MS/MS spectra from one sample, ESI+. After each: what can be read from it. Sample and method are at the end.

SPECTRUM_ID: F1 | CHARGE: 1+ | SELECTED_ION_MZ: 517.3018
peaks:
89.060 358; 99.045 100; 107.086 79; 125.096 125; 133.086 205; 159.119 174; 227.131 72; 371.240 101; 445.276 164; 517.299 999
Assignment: Low-mass fragments fit 125.096 C8H13O+, 107.086 C8H11+, 89.060 C4H9O2+. Commonly read as 89.060 (polyethylene glycol unit), though other structures fit. Observed at 4.1 min.

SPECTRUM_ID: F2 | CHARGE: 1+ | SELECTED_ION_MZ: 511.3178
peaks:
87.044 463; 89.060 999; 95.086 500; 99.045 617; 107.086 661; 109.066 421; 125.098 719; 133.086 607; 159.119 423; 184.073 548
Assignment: Low-mass fragments fit 107.086 C8H11+, 95.086 C7H11+, 89.060 C4H9O2+, 87.044 C4H7O2+. Commonly read as 89.060 (polyethylene glycol unit), though other structures fit. Observed at 4.3 min.

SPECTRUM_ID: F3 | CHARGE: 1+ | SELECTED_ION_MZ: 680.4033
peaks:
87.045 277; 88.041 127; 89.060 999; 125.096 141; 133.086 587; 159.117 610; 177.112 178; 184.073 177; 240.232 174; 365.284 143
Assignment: Low-mass fragments fit 159.117 C12H15+, 125.096 C8H13O+, 89.060 C4H9O2+, 87.045 C4H7O2+. Commonly read as 89.060 (polyethylene glycol unit), though other structures fit. Observed at 4.3 min.

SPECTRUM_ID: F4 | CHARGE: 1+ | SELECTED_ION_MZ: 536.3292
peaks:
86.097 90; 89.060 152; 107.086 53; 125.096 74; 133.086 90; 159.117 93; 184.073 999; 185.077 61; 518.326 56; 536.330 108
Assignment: Low-mass fragments fit 159.117 C12H15+, 125.096 C8H13O+, 107.086 C8H11+, 89.060 C4H9O2+, 86.097 C5H12N+. Commonly read as 89.060 (polyethylene glycol unit), though other structures fit. Observed at 4.3 min.

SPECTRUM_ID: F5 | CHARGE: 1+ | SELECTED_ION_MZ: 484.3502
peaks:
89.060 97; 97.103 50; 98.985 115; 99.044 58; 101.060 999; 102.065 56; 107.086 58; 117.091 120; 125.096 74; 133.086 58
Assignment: Low-mass fragments fit 125.096 C8H13O+, 117.091 C6H13O2+, 107.086 C8H11+, 101.060 C5H9O2+, 99.044 C5H7O2+, 89.060 C4H9O2+. Observed at 4.4 min.

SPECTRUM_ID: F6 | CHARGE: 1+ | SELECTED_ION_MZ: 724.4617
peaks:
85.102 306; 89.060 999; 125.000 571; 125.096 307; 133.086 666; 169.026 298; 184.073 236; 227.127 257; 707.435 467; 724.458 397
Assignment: Losses from the precursor: NH3 to 707.435. Low-mass fragments fit 125.096 C8H13O+, 89.060 C4H9O2+, 85.102 C6H13+. Commonly read as 89.060 (polyethylene glycol unit), though other structures fit. Observed at 5.0 min.

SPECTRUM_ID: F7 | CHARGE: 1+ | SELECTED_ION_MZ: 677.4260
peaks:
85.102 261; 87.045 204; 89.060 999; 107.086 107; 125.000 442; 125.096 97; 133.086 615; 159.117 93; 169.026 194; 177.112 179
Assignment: Low-mass fragments fit 159.117 C12H15+, 125.096 C8H13O+, 107.086 C8H11+, 89.060 C4H9O2+, 87.045 C4H7O2+, 85.102 C6H13+. Commonly read as 89.060 (polyethylene glycol unit), though other structures fit. Observed at 5.1 min.

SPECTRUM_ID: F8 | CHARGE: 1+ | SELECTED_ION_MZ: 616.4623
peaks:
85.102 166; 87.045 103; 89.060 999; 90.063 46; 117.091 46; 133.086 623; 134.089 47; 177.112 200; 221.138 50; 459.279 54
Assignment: [M+NH4]+ of C30H62O11; a weak lead is CCCCCCCCCCOCCOCCOCCOCCOCCOCCOCCOCCOCCOCCO or something close to it. Likely class: Organooxygen compounds. Confidence 0.60. Observed at 5.3 min.
Fragment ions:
  459.279 = C20H43O11+ loss of C10H23N
  221.138 = C10H21O5+
  117.091 = C6H13O2+
  89.060 = C4H9O2+
  87.045 = C4H7O2+
  85.102 = C6H13+
Structure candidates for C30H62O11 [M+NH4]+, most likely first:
  CCCCCCCCCCOCCOCCOCCOCCOCCOCCOCCOCCOCCOCCO: 0.60
  something else: 0.40

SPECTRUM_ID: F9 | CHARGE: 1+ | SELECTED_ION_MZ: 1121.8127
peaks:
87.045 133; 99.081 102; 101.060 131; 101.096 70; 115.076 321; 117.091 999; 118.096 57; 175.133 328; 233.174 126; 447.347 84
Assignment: Tentative composition C57H117O20+. This ion alone may not settle the call. Confidence 0.79. Observed at 5.7 min.
Fragment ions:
  447.347 = C28H47O4+
  233.174 = C12H25O4+
  175.133 = C9H19O3+
  117.091 = C6H13O2+
  115.076 = C6H11O2+
  101.096 = C6H13O+
  101.060 = C5H9O2+
  99.081 = C6H11O+
  87.045 = C4H7O2+

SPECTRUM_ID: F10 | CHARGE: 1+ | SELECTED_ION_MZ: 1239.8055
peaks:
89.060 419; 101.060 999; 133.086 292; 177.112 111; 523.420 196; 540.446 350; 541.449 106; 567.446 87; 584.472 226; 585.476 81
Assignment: Low-mass fragments fit 101.060 C5H9O2+, 89.060 C4H9O2+. Commonly read as 89.060 (polyethylene glycol unit), though other structures fit. Observed at 6.0 min.

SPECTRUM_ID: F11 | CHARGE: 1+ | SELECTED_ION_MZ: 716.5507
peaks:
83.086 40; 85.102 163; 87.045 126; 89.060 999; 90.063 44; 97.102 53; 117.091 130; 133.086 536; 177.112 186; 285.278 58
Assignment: [M+NH4]+ of C36H74O12; a weak lead is CCCCCCCCCCCCCCOCCOCCOCCOCCOCCOCCOCCOCCOCCOCCOCCO or something close to it. Likely class: Organooxygen compounds. Confidence 0.69. Observed at 6.0 min.
Fragment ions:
  285.278 = C18H37O2+
  117.091 = C6H13O2+
  97.102 = C7H13+
  89.060 = C4H9O2+
  87.045 = C4H7O2+
  85.102 = C6H13+
  83.086 = C6H11+
Structure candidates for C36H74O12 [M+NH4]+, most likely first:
  CCCCCCCCCCCCCCOCCOCCOCCOCCOCCOCCOCCOCCOCCOCCOCCO: 0.69
  something else: 0.31

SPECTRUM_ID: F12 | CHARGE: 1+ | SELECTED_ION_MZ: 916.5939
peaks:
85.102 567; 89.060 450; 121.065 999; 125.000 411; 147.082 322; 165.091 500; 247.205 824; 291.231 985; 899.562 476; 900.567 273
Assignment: Tentative composition C48H87NO13P+. Confidence 0.78. Observed at 6.5 min.
Fragment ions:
  899.562 = C48H84O13P+ loss of NH3
  291.231 = C19H31O2+
  247.205 = C17H27O+
  165.091 = C10H13O2+
  125.000 = C2H6O4P+
  121.065 = C8H9O+
  85.102 = C6H13+

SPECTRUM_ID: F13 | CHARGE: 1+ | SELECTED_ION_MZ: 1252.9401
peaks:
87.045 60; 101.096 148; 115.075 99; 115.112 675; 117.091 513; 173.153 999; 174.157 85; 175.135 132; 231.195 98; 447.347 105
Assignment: Low-mass fragments fit 173.153 C10H21O2+, 117.091 C6H13O2+, 115.112 C7H15O+, 115.075 C6H11O2+, 101.096 C6H13O+. Observed at 6.7 min.

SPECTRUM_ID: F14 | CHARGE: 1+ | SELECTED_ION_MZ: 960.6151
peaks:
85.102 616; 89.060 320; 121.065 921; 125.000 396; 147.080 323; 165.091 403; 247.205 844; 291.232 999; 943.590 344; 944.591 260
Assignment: Losses from the precursor: NH3 to 943.590. Low-mass fragments fit 121.065 C8H9O+, 89.060 C4H9O2+, 85.102 C6H13+. Commonly read as 89.060 (polyethylene glycol unit), though other structures fit. Observed at 6.9 min.

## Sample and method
Source given for the study: drinking fountain
Acquired on: Q Exactive
Preparation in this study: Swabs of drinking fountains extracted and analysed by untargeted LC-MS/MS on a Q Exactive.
Material: drinking fountain swab
Setting: public drinking fountain
Dataset: Wide MS Course Human Habitat Group 5
Accession: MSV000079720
